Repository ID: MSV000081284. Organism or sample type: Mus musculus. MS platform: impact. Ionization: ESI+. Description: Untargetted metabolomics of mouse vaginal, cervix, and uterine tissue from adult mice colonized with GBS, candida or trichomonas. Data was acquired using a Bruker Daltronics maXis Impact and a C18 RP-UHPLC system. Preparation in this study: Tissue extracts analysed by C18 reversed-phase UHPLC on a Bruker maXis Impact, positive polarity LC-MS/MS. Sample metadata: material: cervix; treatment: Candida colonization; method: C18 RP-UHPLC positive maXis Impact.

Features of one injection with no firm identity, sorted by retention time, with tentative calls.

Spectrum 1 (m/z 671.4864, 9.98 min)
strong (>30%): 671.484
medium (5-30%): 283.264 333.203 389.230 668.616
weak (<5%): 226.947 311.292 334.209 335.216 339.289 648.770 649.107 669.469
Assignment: Ion formula C39H68NaO7+; adduct and structure open. A better scan would help confirm this.

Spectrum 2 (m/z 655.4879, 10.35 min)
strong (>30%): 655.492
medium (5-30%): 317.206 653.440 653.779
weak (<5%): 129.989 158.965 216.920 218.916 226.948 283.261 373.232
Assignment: Tentative composition C39H68NaO6+. A better scan would help confirm this.

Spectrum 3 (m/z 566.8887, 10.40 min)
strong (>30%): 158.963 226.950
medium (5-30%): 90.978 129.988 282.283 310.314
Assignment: Reads as inorganic or metal-containing ion. (p = 0.80)

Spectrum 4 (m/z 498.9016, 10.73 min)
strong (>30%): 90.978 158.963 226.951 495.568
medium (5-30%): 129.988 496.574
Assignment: Reads as inorganic or metal-containing ion. (p = 0.80)

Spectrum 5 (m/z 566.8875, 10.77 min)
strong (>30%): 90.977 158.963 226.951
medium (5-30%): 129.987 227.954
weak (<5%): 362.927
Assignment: Reads as inorganic or metal-containing ion. (p = 0.80)

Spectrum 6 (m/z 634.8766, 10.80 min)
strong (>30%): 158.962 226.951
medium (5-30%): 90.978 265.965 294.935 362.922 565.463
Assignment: Reads as inorganic or metal-containing ion. (p = 0.80)

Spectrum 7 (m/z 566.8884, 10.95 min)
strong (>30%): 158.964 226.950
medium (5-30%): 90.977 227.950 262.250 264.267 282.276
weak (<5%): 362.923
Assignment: Reads as inorganic or metal-containing ion. (p = 0.80)

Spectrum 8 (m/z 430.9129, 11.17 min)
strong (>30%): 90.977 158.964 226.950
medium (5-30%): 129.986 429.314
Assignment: Likely salt cluster ion: C6H6O12Na7+. (p = 0.84)

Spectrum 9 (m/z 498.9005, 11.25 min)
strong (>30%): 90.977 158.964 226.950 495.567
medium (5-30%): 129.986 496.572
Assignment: Likely salt cluster ion: C7H3O10F6Na6+. (p = 0.96)

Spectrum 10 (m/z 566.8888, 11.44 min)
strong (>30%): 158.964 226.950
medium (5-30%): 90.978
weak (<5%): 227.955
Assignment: Reads as inorganic or metal-containing ion. (p = 0.80)

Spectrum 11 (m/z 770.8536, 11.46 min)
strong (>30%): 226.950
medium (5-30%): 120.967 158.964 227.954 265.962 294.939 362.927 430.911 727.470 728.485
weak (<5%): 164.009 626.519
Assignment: Likely salt cluster ion: C11H7O18F6Na10+. A better scan would help confirm this. (p = 0.79)

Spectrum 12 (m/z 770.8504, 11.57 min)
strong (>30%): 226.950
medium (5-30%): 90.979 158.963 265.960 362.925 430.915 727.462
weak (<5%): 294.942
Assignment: Likely salt cluster ion: C11H7O18F6Na10+. A better scan would help confirm this. (p = 0.88)

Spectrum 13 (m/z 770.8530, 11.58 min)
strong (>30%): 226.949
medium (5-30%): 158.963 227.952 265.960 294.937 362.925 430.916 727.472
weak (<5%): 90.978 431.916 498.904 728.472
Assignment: Likely salt cluster ion: C11H7O18F6Na10+. A better scan would help confirm this. (p = 0.88)

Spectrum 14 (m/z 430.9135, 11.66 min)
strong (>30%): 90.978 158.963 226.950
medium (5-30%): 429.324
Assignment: Likely salt cluster ion: C6H6O12Na7+. (p = 0.84)

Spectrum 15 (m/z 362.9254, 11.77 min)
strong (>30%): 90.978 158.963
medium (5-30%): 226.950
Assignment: Reads as inorganic or metal-containing ion. (p = 0.80)

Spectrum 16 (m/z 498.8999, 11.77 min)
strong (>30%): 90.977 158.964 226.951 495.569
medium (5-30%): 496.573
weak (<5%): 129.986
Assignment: Likely salt cluster ion: C7H3O10F6Na6+. (p = 0.96)
